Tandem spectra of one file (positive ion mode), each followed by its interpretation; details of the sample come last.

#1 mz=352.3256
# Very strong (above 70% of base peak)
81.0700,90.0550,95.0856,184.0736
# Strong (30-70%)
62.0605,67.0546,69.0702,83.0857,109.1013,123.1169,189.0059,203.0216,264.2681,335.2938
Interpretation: Fragments with one fitting formula: 123.1169 C9H15+, 109.1013 C8H13+, 95.0856 C7H11+, 90.0550 C3H8NO2+, 83.0857 C6H11+, 81.0700 C6H9+, 69.0702 C5H9+, 67.0546 C5H7+, 62.0605 C2H8NO+. Elutes at 5.7 min.

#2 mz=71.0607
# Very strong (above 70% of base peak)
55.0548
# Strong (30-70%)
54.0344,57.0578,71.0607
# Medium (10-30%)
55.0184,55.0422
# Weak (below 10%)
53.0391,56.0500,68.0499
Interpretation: Ion C3H7N2+, likely [M+H]+ of C3H6N2; structure open. Elutes at 5.8 min.

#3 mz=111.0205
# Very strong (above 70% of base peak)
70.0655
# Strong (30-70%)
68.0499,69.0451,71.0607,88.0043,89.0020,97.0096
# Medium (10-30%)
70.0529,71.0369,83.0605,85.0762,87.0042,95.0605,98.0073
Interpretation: No annotation. Elutes at 6.4 min.

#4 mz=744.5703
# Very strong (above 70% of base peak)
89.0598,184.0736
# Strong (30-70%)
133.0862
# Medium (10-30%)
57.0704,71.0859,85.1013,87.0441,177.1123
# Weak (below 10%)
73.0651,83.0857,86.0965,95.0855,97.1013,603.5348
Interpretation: Fragments with one fitting formula: 97.1013 C7H13+, 95.0855 C7H11+, 89.0598 C4H9O2+, 87.0441 C4H7O2+, 86.0965 C5H12N+, 85.1013 C6H13+, 83.0857 C6H11+, 71.0859 C5H11+, 57.0704 C4H9+. Elutes at 6.0 min.

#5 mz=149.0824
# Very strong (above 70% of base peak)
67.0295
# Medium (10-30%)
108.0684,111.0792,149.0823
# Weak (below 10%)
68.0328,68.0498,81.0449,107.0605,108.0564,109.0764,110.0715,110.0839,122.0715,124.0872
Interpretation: Ion C7H9N4+, likely [M+H]+ of C7H8N4; structure open. (p = 0.79). Elutes at 5.8 min.
Fragment ions: 67.0295: C3H3N2+ (loss of C4H6N2); 68.0498: C4H6N+ (loss of C3H3N3); 107.0605: C6H7N2+ (loss of CH2N2); 108.0564: C5H6N3+ (loss of C2H3N); 108.0684: C6H8N2+•; 109.0764: C6H9N2+ (loss of CN2); 110.0715: C5H8N3+ (loss of C2HN); 122.0715: C6H8N3+ (loss of HCN); 149.0823: C7H9N4+ precursor
Candidates for C7H8N4 [M+H]+, with the chance of each: (2,6-dimethylpyrimidin-4-yl)cyanamide, Cc1cc(NC#N)nc(C)n1 (0.22); (4,6-Dimethylpyrimidin-2-yl)cyanamide, Cc1cc(C)nc(NC#N)n1 (0.14); 5,7-dimethyl-[1,2,4]triazolo[1,5-a]pyrimidine, Cc1cc(C)n2ncnc2n1 (0.10); not listed (0.54)

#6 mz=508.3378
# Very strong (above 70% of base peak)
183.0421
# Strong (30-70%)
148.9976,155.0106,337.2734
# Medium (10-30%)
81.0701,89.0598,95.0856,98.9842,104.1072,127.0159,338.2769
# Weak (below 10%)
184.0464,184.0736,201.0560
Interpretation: A weak lead: LPE 20:1, C25H50NO7P, [M+H]+. (p = 0.59). Elutes at 5.8 min.
Fragment ions: 81.0701: C6H9+; 95.0856: C7H11+; 98.9842: H4O4P+; 104.1072: C5H14NO+; 127.0159: C2H8O4P+; 155.0106: C3H8O5P+; 183.0421: C5H12O5P+; 184.0736: C5H15NO4P+; 201.0560: C12H9O3+; 337.2734: C21H37O3+

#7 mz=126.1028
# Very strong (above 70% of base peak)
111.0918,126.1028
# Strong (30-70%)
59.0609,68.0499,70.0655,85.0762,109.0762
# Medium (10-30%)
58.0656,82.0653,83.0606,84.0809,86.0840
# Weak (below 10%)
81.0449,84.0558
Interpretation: The ion is C6H12N3+. (p = 1.00). Elutes at 5.9 min.
Fragment ions: 58.0656: C3H8N+ (loss of C3H4N2); 59.0609: C2H7N2+ (loss of C4H5N); 68.0499: C4H6N+ (loss of C2H6N2); 70.0655: C4H8N+ (loss of C2H4N2); 81.0449: C4H5N2+ (loss of C2H7N); 82.0653: C5H8N+ (loss of CH4N2); 83.0606: C4H7N2+ (loss of C2H5N); 84.0558: C3H6N3+ (loss of C3H6); 84.0809: C5H10N+ (loss of CH2N2); 85.0762: C4H9N2+ (loss of C2H3N); 109.0762: C6H9N2+ (loss of NH3); 126.1028: C6H12N3+ precursor

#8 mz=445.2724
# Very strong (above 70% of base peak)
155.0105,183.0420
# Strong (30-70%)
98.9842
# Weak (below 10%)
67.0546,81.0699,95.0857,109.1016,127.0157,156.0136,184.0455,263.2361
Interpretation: Tentative composition C23H42O6P+. Another ion of the same compound would help confirm this. (p = 0.62). Elutes at 5.7 min.
Fragment ions: 95.0857: C7H11+; 98.9842: H4O4P+; 155.0105: C3H8O5P+; 183.0420: C5H12O5P+

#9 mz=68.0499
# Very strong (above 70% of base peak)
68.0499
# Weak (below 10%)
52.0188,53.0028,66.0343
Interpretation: Ion C4H6N+, likely [M+H]+ of C4H5N; structure open. Elutes at 5.8 min.

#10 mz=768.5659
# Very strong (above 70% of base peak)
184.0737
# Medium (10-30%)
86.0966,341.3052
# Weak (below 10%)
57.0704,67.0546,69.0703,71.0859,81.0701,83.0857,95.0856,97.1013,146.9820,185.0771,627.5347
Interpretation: Fragments with one fitting formula: 95.0856 C7H11+, 86.0966 C5H12N+, 83.0857 C6H11+, 81.0701 C6H9+, 71.0859 C5H11+, 69.0703 C5H9+, 67.0546 C5H7+, 57.0704 C4H9+. Elutes at 5.6 min.

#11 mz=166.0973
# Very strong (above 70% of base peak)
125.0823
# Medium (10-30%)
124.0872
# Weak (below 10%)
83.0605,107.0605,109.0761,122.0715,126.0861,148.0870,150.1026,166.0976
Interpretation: Tentative composition C8H12N3O+. The call may need more than this one scan. Elutes at 6.3 min.

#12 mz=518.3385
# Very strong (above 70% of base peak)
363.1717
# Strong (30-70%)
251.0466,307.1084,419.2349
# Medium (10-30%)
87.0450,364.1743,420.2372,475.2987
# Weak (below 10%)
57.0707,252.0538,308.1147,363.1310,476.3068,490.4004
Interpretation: Tentative composition C30H49NO4P+. (p = 0.70). Elutes at 6.5 min.
Fragment ions: 57.0707: C4H9+; 251.0466: C12H12O4P+; 307.1084: C16H20O4P+; 363.1717: C20H28O4P+; 419.2349: C24H36O4P+ (loss of C6H13N); 475.2987: C28H44O4P+ (loss of C2H5N)

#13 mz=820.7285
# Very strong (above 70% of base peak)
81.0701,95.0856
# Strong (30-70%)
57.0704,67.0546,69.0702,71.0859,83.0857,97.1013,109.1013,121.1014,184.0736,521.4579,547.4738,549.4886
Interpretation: Fragments with one fitting formula: 121.1014 C9H13+, 109.1013 C8H13+, 97.1013 C7H13+, 95.0856 C7H11+, 83.0857 C6H11+, 81.0701 C6H9+, 71.0859 C5H11+, 69.0702 C5H9+, 67.0546 C5H7+, 57.0704 C4H9+. Elutes at 5.9 min.

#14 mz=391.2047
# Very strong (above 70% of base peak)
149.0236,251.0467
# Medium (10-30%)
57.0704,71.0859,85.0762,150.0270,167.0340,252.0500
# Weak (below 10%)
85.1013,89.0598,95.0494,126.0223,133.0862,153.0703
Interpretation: [M+H]+ of C22H31O4P, probably Isodecyl diphenyl phosphate, CC(C)CCCCCCCOP(=O)(Oc1ccccc1)Oc1ccccc1. Elutes at 5.8 min.

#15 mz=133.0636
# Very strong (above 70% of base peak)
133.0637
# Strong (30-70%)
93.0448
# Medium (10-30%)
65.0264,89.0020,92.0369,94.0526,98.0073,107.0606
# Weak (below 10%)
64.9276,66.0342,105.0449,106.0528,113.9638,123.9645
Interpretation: Mass differences fit HCN to 106.0528. Fragments with one fitting formula: 105.0449 C6H5N2+, 93.0448 C5H5N2+, 66.0342 C4H4N+. Elutes at 6.7 min.

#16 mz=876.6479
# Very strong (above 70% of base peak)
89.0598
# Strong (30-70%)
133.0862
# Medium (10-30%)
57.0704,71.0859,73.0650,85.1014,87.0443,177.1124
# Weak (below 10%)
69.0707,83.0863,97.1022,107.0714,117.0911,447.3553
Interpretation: Fragments with one fitting formula: 97.1022 C7H13+, 89.0598 C4H9O2+, 87.0443 C4H7O2+, 85.1014 C6H13+, 83.0863 C6H11+, 71.0859 C5H11+, 69.0707 C5H9+, 57.0704 C4H9+. Elutes at 5.9 min.

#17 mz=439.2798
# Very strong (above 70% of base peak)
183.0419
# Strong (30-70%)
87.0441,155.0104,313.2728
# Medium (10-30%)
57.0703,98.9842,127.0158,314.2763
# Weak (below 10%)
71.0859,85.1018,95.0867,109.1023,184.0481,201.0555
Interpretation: Tentatively CCCCCCCCCCCCCCCC(=O)OCC(O)COP(=O)(O)OCC or a related isomer (C21H43O7P, [M+H]+). Class: Glycerophospholipids. (p = 0.66). Elutes at 6.8 min.
Fragment ions: 57.0703: C4H9+; 71.0859: C5H11+; 87.0441: C4H7O2+; 95.0867: C7H11+; 98.9842: H4O4P+; 109.1023: C8H13+; 127.0158: C2H8O4P+; 155.0104: C3H8O5P+; 183.0419: C5H12O5P+; 313.2728: C19H37O3+
Candidates for C21H43O7P [M+H]+, with the chance of each: CCCCCCCCCCCCCCCC(=O)OCC(O)COP(=O)(O)OCC (0.66); CCCCCCCCCCCCCCCC(=O)OCC(O)COP(=O)(OC)OC (0.07); not listed (0.27)

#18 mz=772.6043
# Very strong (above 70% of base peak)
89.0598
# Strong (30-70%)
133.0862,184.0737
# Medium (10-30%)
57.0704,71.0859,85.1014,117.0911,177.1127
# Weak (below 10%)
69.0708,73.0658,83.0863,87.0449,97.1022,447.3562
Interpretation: Fragments with one fitting formula: 97.1022 C7H13+, 89.0598 C4H9O2+, 87.0449 C4H7O2+, 85.1014 C6H13+, 83.0863 C6H11+, 73.0658 C4H9O+, 71.0859 C5H11+, 69.0708 C5H9+, 57.0704 C4H9+. Elutes at 6.2 min.

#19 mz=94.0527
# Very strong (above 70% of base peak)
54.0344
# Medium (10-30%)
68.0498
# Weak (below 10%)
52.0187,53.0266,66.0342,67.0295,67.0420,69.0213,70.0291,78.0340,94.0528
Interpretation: Fragments with one fitting formula: 66.0342 C4H4N+, 54.0344 C3H4N+, 52.0187 C3H2N+. Elutes at 5.9 min.

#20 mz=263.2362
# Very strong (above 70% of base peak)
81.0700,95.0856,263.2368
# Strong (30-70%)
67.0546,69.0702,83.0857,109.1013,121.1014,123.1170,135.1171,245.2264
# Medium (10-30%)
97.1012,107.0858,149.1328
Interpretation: The ion is C18H31O+. Class: Fatty Acyls. (p = 1.00). Elutes at 5.7 min.
Fragment ions: 67.0546: C5H7+; 69.0702: C5H9+; 81.0700: C6H9+; 83.0857: C6H11+; 95.0856: C7H11+; 97.1012: C7H13+; 107.0858: C8H11+; 109.1013: C8H13+; 121.1014: C9H13+; 123.1170: C9H15+; 135.1171: C10H15+; 149.1328: C11H17+; 245.2264: C18H29+ (loss of H2O); 263.2368: C18H31O+ precursor

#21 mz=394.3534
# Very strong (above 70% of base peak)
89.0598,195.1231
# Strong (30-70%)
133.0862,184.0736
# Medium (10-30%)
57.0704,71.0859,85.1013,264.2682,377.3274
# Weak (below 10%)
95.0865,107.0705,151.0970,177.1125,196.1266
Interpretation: Mass differences fit NH3 to 377.3274. Fragments with one fitting formula: 107.0705 C4H11O3+, 95.0865 C7H11+, 89.0598 C4H9O2+, 85.1013 C6H13+, 71.0859 C5H11+, 57.0704 C4H9+. Elutes at 5.6 min.

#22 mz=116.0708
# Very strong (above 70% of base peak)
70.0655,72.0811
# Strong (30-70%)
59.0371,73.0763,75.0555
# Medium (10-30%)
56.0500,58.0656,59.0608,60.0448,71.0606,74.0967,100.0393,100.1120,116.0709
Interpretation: [M+H]+ of C5H9NO2, probably Proline, O=C(O)C1CCCN1. (p = 0.71). Elutes at 5.9 min.
Fragment ions: 56.0500: C3H6N+ (loss of C2H4O2); 58.0656: C3H8N+ (loss of C2H2O2); 60.0448: C2H6NO+ (loss of C3H4O); 70.0655: C4H8N+ pyrrolinium (proline/pyrrolidine immonium); 72.0811: C4H10N+ (loss of CO2); 100.0393: C4H6NO2+ (loss of CH4); 116.0709: C5H10NO2+ precursor
Candidates for C5H9NO2 [M+H]+, with the chance of each: Proline, O=C(O)C1CCCN1 (0.71); 2-(prop-1-enylamino)acetic acid, CC=CNCC(=O)O (0.05); not listed (0.24)

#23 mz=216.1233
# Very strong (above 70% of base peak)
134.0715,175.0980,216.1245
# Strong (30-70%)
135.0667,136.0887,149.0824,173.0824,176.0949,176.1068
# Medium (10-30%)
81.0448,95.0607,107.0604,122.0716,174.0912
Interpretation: Fragments with one fitting formula: 107.0604 C6H7N2+, 95.0607 C5H7N2+, 81.0448 C4H5N2+. Elutes at 6.7 min.

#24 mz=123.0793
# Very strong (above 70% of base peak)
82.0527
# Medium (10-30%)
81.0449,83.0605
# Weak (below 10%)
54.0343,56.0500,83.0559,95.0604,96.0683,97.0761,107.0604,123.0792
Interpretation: Fragments with one fitting formula: 83.0605 C4H7N2+, 81.0449 C4H5N2+. Elutes at 6.2 min.

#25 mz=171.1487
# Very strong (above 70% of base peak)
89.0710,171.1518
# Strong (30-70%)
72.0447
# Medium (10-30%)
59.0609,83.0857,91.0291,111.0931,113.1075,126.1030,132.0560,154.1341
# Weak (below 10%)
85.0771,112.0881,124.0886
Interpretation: Tentative formulas, best first: C9H19N2O+, score 0.49. Fragments with one fitting formula: 113.1075 C6H13N2+, 89.0710 C3H9N2O+, 85.0771 C4H9N2+, 83.0857 C6H11+, 72.0447 C3H6NO+, 59.0609 C2H7N2+. Elutes at 6.0 min.

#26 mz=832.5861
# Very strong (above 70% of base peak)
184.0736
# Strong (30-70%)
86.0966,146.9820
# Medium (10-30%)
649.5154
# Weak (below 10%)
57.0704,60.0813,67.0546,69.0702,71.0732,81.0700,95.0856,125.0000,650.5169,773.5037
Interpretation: Tentative composition C46H84NNaO8P+. Class: Glycerophospholipids. (p = 0.81). Elutes at 5.9 min.
Fragment ions: 67.0546: C5H7+; 86.0966: C5H12N+; 95.0856: C7H11+; 146.9820: C2H5NaO4P+

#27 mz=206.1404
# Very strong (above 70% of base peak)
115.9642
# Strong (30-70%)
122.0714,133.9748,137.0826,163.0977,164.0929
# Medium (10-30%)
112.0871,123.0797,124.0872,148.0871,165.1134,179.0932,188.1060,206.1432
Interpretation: Tentative composition C10H16N5+. (p = 0.68). Elutes at 6.0 min.
Fragment ions: 112.0871: C5H10N3+ (loss of C5H6N2); 122.0714: C6H8N3+ (loss of C4H8N2); 123.0797: C6H9N3+•; 124.0872: C6H10N3+ (loss of C4H6N2); 137.0826: C6H9N4+ (loss of C4H7N); 148.0871: C8H10N3+ (loss of C2H6N2); 163.0977: C8H11N4+ (loss of C2H5N); 164.0929: C7H10N5+ (loss of C3H6); 165.1134: C8H13N4+ (loss of C2H3N); 188.1060: C10H12N4+•

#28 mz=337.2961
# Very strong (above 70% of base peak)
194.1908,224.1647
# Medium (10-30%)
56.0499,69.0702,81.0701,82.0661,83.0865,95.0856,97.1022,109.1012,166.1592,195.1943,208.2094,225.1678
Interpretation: Tentative formulas, best first: C19H37N4O+, score 0.17. Fragments with one fitting formula: 166.1592 C11H20N+, 109.1012 C8H13+, 97.1022 C7H13+, 95.0856 C7H11+, 83.0865 C6H11+, 82.0661 C5H8N+, 81.0701 C6H9+, 69.0702 C5H9+, 56.0499 C3H6N+. Elutes at 5.9 min.

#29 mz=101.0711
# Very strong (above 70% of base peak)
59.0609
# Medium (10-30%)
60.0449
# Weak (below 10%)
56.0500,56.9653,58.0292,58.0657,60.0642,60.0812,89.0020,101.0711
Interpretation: Ion C4H9N2O+, likely [M+H]+ of C4H8N2O; structure open. (p = 0.80). Elutes at 5.6 min.
Fragment ions: 56.0500: C3H6N+ (loss of CH3NO); 59.0609: C2H7N2+ (loss of C2H2O); 60.0449: C2H6NO+ (loss of C2H3N); 101.0711: C4H9N2O+ precursor

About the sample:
Sample origin: Mus musculus
MS platform: Q-Exactive
Preparation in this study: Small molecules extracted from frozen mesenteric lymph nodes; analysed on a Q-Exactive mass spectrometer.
Study design: Mesenteric lymph node metabolites from male LDLR knockout mice on a high-fat diet, exposed either to room air or to IHH in a chamber for 4, 6 or 8 weeks. The design compares exposed mice with air controls.
This injection: time: 6 weeks; medium: high-fat diet; genotype: LDLR knockout; treatment: room air control; latitude and longitude as deposited: 32.84 N, 117.26 W; material: mesenteric lymph node
Study: Mouse Mesenteric Lymph Node Metabolites
MassIVE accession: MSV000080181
